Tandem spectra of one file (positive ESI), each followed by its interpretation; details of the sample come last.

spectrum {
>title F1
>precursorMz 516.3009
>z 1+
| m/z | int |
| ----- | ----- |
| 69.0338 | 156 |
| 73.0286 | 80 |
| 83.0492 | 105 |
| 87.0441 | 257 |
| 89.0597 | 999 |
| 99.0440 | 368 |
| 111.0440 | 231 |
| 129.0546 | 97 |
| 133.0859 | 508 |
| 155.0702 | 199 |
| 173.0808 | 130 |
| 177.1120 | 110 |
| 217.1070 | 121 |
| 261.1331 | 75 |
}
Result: Best ion formula, uncertain: C22H46NO12+. (p = 0.69). It comes off at 158 s.
Candidates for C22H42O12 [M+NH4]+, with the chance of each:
0.28 OCCOCCOCCOCCOC1COC2C(OCCOCCOCCOCCO)COC12
0.06 O=C(CCCCC(=O)OCCOCCOCCOCCO)OCCOCCOCCOCCO
0.03 OCCOCCOCCOCCOCCOC1COC2C(OCCOCCOCCO)COC12 (in silico)
0.63 none of these
Assigned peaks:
261.1331: C12H21O6+
217.1070: C10H17O5+
177.1120: C8H17O4+
173.0808: C8H13O4+
155.0702: C8H11O3+
129.0546: C6H9O3+
111.0440: C6H7O2+
99.0440: C5H7O2+
89.0597: C4H9O2+
87.0441: C4H7O2+
83.0492: C5H7O+
73.0286: C3H5O2+
69.0338: C4H5O+

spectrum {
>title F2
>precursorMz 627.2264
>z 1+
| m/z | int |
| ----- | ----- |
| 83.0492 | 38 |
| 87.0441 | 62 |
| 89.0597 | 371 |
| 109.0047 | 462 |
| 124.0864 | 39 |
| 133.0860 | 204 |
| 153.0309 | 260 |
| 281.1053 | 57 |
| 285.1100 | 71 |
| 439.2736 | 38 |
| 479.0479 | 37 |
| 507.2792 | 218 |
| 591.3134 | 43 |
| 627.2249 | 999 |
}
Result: By mass alone: 124.0864 C6H10N3+, 89.0597 C4H9O2+, 87.0441 C4H7O2+, 83.0492 C5H7O+. Commonly read as 89.0597 (polyethylene glycol unit), though other structures fit. It comes off at 159 s.

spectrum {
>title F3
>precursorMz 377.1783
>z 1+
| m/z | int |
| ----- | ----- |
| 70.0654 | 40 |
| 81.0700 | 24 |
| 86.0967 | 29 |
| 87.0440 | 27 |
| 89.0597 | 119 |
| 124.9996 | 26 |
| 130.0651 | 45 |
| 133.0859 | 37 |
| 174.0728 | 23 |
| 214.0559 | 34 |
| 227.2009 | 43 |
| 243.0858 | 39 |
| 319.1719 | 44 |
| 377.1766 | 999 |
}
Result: By mass alone: 130.0651 C9H8N+, 89.0597 C4H9O2+, 87.0440 C4H7O2+, 86.0967 C5H12N+, 81.0700 C6H9+, 70.0654 C4H8N+. Commonly read as 130.0651 (indole methylene), 89.0597 (polyethylene glycol unit), 86.0967 (leucine or isoleucine immonium), though other structures fit. It comes off at 159 s.

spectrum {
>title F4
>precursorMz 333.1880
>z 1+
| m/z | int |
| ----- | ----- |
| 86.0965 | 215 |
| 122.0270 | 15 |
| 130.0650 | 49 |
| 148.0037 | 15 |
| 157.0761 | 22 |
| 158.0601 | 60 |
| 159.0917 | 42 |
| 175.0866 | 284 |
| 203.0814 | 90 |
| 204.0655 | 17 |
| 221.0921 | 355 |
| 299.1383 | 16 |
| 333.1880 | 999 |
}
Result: By mass alone: 130.0650 C9H8N+, 86.0965 C5H12N+. Commonly read as 86.0965 (leucine or isoleucine immonium), though other structures fit. It comes off at 160 s.

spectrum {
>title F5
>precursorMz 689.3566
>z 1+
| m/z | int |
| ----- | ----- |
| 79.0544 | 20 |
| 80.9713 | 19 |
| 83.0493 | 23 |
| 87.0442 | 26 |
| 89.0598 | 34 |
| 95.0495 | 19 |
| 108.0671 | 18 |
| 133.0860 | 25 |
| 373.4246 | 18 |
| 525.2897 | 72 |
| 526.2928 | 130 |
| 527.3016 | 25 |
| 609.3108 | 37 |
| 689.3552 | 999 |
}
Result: By mass alone: 95.0495 C6H7O+, 89.0598 C4H9O2+, 87.0442 C4H7O2+, 83.0493 C5H7O+, 79.0544 C6H7+. Commonly read as 89.0598 (polyethylene glycol unit), though other structures fit. Tentative formulas, best first: C34H57O12S+, score 0.08. It comes off at 160 s.

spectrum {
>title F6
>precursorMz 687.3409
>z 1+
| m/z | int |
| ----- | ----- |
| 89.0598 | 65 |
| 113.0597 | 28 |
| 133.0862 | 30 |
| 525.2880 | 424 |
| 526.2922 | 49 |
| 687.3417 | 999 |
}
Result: Likely formula C28H56O17 ([M+Na]+, ion C28H56NaO17+). (p = 0.76). It comes off at 160 s.
Candidates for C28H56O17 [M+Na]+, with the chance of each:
0.18 OCCOCCOCCOCCOCCOCCOCCOCCOCCOCCOCCOC1OC(CO)C(O)C(O)C1O (in silico)
0.82 none of these
Assigned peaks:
687.3417: C28H56NaO17+ (precursor)
525.2880: C22H46NaO12+ loss of C6H10O5
113.0597: C6H9O2+
89.0598: C4H9O2+

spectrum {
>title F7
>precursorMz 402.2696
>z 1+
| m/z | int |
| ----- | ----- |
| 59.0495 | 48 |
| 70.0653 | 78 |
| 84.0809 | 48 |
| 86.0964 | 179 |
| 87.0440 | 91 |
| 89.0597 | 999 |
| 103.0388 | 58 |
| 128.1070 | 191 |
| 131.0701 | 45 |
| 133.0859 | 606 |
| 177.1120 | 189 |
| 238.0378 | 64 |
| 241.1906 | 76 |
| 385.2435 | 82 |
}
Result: [M+NH4]+ of C17H36O9, probably COCCOCCOCCOCCOCCOCCOCCOCCO. Class: Organooxygen compounds. This scan alone may not settle the call. (p = 0.72). It comes off at 161 s.
Candidates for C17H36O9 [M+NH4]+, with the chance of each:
0.72 COCCOCCOCCOCCOCCOCCOCCOCCO
0.28 none of these
Assigned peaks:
385.2435: C17H37O9+ loss of NH3
177.1120: C8H17O4+
131.0701: C6H11O3+
103.0388: C4H7O3+
89.0597: C4H9O2+
87.0440: C4H7O2+
59.0495: C3H7O+

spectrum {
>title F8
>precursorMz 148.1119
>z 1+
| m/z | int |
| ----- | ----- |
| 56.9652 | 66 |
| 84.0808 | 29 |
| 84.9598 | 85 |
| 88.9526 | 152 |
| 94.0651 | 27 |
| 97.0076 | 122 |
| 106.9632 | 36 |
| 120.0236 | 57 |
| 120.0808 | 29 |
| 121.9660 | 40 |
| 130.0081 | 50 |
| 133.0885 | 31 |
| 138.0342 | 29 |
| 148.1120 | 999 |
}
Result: Best ion formula, uncertain: C10H14N+. It comes off at 161 s.

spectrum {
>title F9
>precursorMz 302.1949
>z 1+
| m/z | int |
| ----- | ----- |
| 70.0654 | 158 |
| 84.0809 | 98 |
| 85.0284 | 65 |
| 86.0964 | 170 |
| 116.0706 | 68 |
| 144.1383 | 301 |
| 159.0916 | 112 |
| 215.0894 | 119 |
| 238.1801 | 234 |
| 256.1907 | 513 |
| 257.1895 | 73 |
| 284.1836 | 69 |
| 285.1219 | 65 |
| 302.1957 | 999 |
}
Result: Best ion formula, uncertain: C15H28NO5+. (p = 0.78). It comes off at 161 s.
Assigned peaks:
302.1957: C15H28NO5+ (precursor)
256.1907: C14H26NO3+ loss of CH2O2
238.1801: C14H24NO2+ loss of CH2O2 + H2O
144.1383: C8H18NO+ loss of C7H10O4
116.0706: C5H10NO2+ loss of C10H18O3
86.0964: C5H12N+
85.0284: C4H5O2+
84.0809: C5H10N+
70.0654: C4H8N+

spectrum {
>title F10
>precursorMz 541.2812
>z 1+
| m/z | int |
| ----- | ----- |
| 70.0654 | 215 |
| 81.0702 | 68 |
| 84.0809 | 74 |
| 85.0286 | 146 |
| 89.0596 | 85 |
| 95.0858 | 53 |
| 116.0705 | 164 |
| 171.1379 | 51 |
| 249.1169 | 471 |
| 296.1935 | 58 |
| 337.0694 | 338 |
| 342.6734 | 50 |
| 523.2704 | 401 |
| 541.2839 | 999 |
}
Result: Precursor loses H2O to 523.2704. By mass alone: 171.1379 C10H19O2+, 116.0705 C5H10NO2+, 95.0858 C7H11+, 89.0596 C4H9O2+, 85.0286 C4H5O2+, 84.0809 C5H10N+, 81.0702 C6H9+, 70.0654 C4H8N+. Commonly read as 89.0596 (polyethylene glycol unit), 84.0809 (lysine or pipecolate immonium), 70.0654 (proline immonium), though other structures fit. It comes off at 162 s.

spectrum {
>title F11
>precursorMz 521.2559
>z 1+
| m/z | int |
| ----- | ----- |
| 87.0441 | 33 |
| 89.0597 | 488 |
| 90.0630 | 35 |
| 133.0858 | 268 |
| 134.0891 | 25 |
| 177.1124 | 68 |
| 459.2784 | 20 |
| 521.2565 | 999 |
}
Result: Likely formula C22H42O12 ([M+Na]+, ion C22H42NaO12+). Another ion of the same compound would help confirm this. (p = 0.89). It comes off at 162 s.
Assigned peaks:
521.2565: C22H42NaO12+ (precursor)
177.1124: C8H17O4+
89.0597: C4H9O2+
87.0441: C4H7O2+

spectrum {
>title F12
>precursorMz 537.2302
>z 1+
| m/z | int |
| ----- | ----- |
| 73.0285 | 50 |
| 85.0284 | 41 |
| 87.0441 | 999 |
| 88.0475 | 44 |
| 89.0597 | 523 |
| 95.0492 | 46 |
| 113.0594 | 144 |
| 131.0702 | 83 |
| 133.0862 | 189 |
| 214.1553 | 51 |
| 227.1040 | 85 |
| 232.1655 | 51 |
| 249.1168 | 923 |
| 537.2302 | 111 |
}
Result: Best ion formula, uncertain: C22H42KO12+. Another ion of the same compound would help confirm this. (p = 0.73). It comes off at 163 s.
Assigned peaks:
537.2302: C22H42KO12+ (precursor)
227.1040: C10H20KO3+
131.0702: C6H11O3+
113.0594: C6H9O2+
95.0492: C6H7O+
89.0597: C4H9O2+
87.0441: C4H7O2+
85.0284: C4H5O2+
73.0285: C3H5O2+

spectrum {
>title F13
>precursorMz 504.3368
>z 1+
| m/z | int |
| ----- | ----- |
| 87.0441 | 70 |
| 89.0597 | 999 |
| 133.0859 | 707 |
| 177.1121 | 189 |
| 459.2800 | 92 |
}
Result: Tentatively CCOCCOCCOCCOCCOCCOCCOCCOCCOCCOCCO (C22H46O11, [M+NH4]+). Class: Organooxygen compounds. (p = 0.64). It comes off at 163 s.
Candidates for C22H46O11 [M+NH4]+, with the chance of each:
0.64 CCOCCOCCOCCOCCOCCOCCOCCOCCOCCOCCO
0.03 OCCOCCOCCOCCOCCCCOCCOCCOCCOCCOCCO
0.33 none of these
Assigned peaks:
459.2800: C20H43O11+ loss of C2H7N
177.1121: C8H17O4+
89.0597: C4H9O2+
87.0441: C4H7O2+

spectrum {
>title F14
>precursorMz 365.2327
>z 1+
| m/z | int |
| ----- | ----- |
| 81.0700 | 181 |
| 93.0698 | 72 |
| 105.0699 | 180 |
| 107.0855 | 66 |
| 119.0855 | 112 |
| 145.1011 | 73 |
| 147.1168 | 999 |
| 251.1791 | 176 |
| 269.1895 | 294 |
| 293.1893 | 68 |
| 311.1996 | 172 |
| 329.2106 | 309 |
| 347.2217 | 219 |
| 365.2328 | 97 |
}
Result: Likely formula C21H32O5 ([M+H]+, ion C21H33O5+). (p = 0.82). It comes off at 163 s.
Candidates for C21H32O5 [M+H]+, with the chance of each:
0.20 CC12CCC(O)CC1=CC=C1C2C(O)CC2(C)C1CCC2(O)C(O)CO
0.03 CC12C(=CC(=O)CC1O)CCC1C2CCC2(C)C1CCC2(O)C(O)CO
0.77 none of these
Assigned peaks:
365.2328: C21H33O5+ (precursor)
347.2217: C21H31O4+ loss of H2O
329.2106: C21H29O3+ loss of 2 H2O
311.1996: C21H27O2+ loss of 3 H2O
293.1893: C21H25O+ loss of H8O4
269.1895: C19H25O+ loss of C2H8O4
251.1791: C19H23+ loss of C2H10O5
147.1168: C11H15+
145.1011: C11H13+
119.0855: C9H11+
107.0855: C8H11+
105.0699: C8H9+
93.0698: C7H9+
81.0700: C6H9+

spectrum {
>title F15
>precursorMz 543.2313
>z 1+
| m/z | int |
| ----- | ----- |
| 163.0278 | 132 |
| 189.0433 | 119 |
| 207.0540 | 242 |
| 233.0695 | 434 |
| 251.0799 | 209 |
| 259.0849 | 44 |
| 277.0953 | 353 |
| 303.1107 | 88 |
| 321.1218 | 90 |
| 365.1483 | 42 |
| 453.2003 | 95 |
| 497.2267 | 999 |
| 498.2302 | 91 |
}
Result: Best ion formula, uncertain: C26H36N2NaO9+. Another ion of the same compound would help confirm this. (p = 0.72). It comes off at 163 s.
Assigned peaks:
497.2267: C25H34N2NaO7+ loss of CH2O2
365.1483: C19H22N2NaO4+ loss of C7H14O5
321.1218: C17H18N2NaO3+
303.1107: C17H16N2NaO2+
277.0953: C15H14N2NaO2+
259.0849: C15H12N2NaO+
251.0799: C13H12N2NaO2+

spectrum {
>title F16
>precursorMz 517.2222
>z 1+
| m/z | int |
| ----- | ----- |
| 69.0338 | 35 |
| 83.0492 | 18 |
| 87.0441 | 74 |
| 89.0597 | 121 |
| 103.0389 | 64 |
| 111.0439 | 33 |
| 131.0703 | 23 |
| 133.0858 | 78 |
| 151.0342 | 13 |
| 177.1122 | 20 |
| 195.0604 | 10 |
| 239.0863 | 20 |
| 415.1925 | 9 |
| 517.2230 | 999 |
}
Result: By mass alone: 131.0703 C6H11O3+, 111.0439 C6H7O2+, 103.0389 C4H7O3+, 89.0597 C4H9O2+, 87.0441 C4H7O2+, 83.0492 C5H7O+, 69.0338 C4H5O+. Commonly read as 89.0597 (polyethylene glycol unit), though other structures fit. Tentative formulas, best first: C19H37N2O14+, score 0.35. It comes off at 166 s.

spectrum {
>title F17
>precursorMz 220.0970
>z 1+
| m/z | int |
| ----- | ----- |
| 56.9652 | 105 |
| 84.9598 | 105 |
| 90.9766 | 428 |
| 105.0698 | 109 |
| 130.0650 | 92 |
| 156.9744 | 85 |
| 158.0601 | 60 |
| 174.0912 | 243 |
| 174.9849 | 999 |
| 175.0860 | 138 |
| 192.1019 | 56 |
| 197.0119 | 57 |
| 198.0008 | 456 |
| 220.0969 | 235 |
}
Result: Best ion formula, uncertain: C12H14NO3+. This scan alone may not settle the call. Some main peaks are unassigned, so the spectrum may be mixed. It comes off at 166 s.

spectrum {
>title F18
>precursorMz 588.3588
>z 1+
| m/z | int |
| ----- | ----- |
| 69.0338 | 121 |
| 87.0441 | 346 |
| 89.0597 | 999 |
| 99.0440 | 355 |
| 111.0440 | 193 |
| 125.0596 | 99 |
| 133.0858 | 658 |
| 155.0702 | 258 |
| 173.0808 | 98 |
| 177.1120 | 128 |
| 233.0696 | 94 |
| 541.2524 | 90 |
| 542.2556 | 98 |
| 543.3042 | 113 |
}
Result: Likely formula C26H50O13 ([M+NH4]+, ion C26H54NO13+). (p = 0.85). It comes off at 168 s.
Assigned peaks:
177.1120: C8H17O4+
173.0808: C8H13O4+
155.0702: C8H11O3+
125.0596: C7H9O2+
111.0440: C6H7O2+
99.0440: C5H7O2+
89.0597: C4H9O2+
87.0441: C4H7O2+
69.0338: C4H5O+

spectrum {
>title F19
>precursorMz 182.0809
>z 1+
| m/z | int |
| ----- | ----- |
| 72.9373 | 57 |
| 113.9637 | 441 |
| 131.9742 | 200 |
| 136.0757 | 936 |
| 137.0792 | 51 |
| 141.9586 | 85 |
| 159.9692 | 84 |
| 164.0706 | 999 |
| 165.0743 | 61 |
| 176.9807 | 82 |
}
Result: Likely formula C9H11NO3 ([M+H]+, ion C9H12NO3+). (p = 0.89). It comes off at 168 s.
Assigned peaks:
164.0706: C9H10NO2+ loss of H2O
136.0757: C8H10NO+ loss of CH2O2

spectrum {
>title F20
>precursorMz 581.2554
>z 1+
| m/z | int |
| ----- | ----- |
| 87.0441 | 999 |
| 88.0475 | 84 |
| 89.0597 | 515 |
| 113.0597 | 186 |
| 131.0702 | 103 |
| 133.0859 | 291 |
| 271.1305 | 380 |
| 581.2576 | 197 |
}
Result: By mass alone: 131.0702 C6H11O3+, 113.0597 C6H9O2+, 89.0597 C4H9O2+, 87.0441 C4H7O2+. Commonly read as 89.0597 (polyethylene glycol unit), though other structures fit. It comes off at 169 s.

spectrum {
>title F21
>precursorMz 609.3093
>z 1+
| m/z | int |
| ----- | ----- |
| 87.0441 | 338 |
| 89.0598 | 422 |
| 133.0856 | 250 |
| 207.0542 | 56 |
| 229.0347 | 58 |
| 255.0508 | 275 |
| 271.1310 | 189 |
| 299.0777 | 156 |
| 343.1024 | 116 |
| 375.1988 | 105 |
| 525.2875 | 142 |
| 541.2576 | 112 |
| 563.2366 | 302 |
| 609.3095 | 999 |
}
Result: By mass alone: 89.0598 C4H9O2+, 87.0441 C4H7O2+. Commonly read as 89.0598 (polyethylene glycol unit), though other structures fit. It comes off at 170 s.

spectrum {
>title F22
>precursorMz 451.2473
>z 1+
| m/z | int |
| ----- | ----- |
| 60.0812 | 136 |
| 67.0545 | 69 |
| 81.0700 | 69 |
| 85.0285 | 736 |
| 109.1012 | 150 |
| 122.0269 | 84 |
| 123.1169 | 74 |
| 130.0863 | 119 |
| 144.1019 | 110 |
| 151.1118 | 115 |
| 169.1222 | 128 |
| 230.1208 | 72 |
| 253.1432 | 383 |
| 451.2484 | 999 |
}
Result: By mass alone: 169.1222 C10H17O2+, 151.1118 C10H15O+, 144.1019 C7H14NO2+, 130.0863 C6H12NO2+, 123.1169 C9H15+, 109.1012 C8H13+, 85.0285 C4H5O2+, 81.0700 C6H9+, 67.0545 C5H7+, 60.0812 C3H10N+. Commonly read as 85.0285 (the acylcarnitine marker), though other structures fit. Tentative formulas, best first: C20H39N2O7S+, score 0.09. It comes off at 172 s.

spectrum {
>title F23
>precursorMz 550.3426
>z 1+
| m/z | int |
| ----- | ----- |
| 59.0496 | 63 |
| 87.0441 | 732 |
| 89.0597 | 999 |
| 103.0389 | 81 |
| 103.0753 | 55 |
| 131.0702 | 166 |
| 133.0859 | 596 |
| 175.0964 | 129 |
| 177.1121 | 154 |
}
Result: Likely formula C23H48O13 ([M+NH4]+, ion C23H52NO13+). (p = 0.88). It comes off at 173 s.
Assigned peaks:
177.1121: C8H17O4+
175.0964: C8H15O4+
131.0702: C6H11O3+
103.0753: C5H11O2+
103.0389: C4H7O3+
89.0597: C4H9O2+
87.0441: C4H7O2+
59.0496: C3H7O+

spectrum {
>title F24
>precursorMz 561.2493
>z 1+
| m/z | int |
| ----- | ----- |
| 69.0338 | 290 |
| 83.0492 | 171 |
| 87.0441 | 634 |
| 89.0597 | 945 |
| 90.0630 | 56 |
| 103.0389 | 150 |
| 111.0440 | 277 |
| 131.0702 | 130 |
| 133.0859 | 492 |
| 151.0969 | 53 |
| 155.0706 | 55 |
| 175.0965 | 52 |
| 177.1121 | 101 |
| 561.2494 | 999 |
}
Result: By mass alone: 155.0706 C8H11O3+, 131.0702 C6H11O3+, 111.0440 C6H7O2+, 103.0389 C4H7O3+, 89.0597 C4H9O2+, 87.0441 C4H7O2+, 83.0492 C5H7O+, 69.0338 C4H5O+. Commonly read as 89.0597 (polyethylene glycol unit), though other structures fit. Tentative formulas, best first: C33H37O8+, score 0.09. It comes off at 173 s.

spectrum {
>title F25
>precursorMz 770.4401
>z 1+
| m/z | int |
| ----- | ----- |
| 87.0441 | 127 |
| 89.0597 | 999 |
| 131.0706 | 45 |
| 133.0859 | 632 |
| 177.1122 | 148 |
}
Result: By mass alone: 89.0597 C4H9O2+, 87.0441 C4H7O2+. Commonly read as 89.0597 (polyethylene glycol unit), though other structures fit. It comes off at 173 s.

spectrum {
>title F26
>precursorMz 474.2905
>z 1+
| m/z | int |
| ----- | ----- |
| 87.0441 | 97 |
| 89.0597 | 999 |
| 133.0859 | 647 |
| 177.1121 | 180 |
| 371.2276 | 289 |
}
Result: Likely formula C20H40O11 ([M+NH4]+, ion C20H44NO11+). (p = 0.87). It comes off at 174 s.
Candidates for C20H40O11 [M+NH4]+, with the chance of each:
0.07 O=C(O)CCCOCCOCCOCCOCCOCCOCCOCCOCCO (in silico)
0.06 COC(=O)CCOCCOCCOCCOCCOCCOCCOCCOCCO
0.87 none of these
Assigned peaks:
371.2276: C16H35O9+ loss of C4H9NO2
177.1121: C8H17O4+
89.0597: C4H9O2+
87.0441: C4H7O2+

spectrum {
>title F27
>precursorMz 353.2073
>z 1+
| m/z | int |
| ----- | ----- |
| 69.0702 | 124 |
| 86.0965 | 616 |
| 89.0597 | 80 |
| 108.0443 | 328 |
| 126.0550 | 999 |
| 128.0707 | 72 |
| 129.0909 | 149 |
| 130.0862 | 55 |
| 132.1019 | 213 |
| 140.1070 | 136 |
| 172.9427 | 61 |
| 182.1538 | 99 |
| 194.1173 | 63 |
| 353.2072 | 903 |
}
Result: Tentative formulas, best first: C18H29N2O5+, score 0.87. Top candidate: [M+H]+ of C18H28N2O5. Assuming C18H29N2O5+: peaks explained: 194.1173 C11H16NO2+, 182.1538 C11H20NO+, 140.1070 C8H14NO+, 132.1019 C6H14NO2+, 130.0862 C6H12NO2+, 129.0909 C7H13O2+, 128.0707 C6H10NO2+, 126.0550 C6H8NO2+, 108.0443 C6H6NO+, 86.0965 C5H12N+, 69.0702 C5H9+. It comes off at 175 s.

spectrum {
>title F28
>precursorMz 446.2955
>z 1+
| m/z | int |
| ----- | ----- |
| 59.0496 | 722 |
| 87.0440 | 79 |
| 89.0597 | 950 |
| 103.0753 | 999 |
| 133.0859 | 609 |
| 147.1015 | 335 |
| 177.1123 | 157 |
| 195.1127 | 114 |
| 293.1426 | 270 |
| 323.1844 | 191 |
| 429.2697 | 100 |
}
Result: [M+NH4]+ of C19H40O10, probably nonaethylene glycol monomethyl ether, COCCOCCOCCOCCOCCOCCOCCOCCOCCO. Class: Organooxygen compounds. (p = 0.73). It comes off at 175 s.
Candidates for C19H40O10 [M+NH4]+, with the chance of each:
0.73 nonaethylene glycol monomethyl ether, COCCOCCOCCOCCOCCOCCOCCOCCOCCO
0.27 none of these
Assigned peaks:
429.2697: C19H41O10+ loss of NH3
177.1123: C8H17O4+
147.1015: C7H15O3+
103.0753: C5H11O2+
89.0597: C4H9O2+
87.0440: C4H7O2+
59.0496: C3H7O+

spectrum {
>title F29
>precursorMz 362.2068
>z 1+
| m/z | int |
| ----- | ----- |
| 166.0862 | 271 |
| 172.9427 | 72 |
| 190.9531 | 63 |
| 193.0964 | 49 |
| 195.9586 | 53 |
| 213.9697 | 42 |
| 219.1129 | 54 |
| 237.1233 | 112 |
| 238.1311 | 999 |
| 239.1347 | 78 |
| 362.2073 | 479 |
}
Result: Likely formula C19H27N3O4 ([M+H]+, ion C19H28N3O4+). This scan alone may not settle the call. (p = 0.70). It comes off at 176 s.
Candidates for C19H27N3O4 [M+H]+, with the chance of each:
0.27 Val-Phe-Pro, CC(C)C(N)C(=O)NC(Cc1ccccc1)C(=O)N1CCCC1C(=O)O
0.73 none of these
Assigned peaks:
362.2073: C19H28N3O4+ (precursor)
238.1311: C12H18N2O3+•
237.1233: C12H17N2O3+ loss of C7H11NO
219.1129: C12H15N2O2+ loss of C7H13NO2
193.0964: C10H13N2O2+ loss of C9H15NO2
166.0862: C9H12NO2+ loss of C10H16N2O2

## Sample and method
Source: Homo sapiens
Instrument: Q Exactive
Study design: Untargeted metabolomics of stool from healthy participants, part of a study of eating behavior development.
Method: C18 RP-UHPLC, Q Exactive, positive mode
Extract: ethanol-water (9:1)
Clinical group: healthy
Material: stool
Title: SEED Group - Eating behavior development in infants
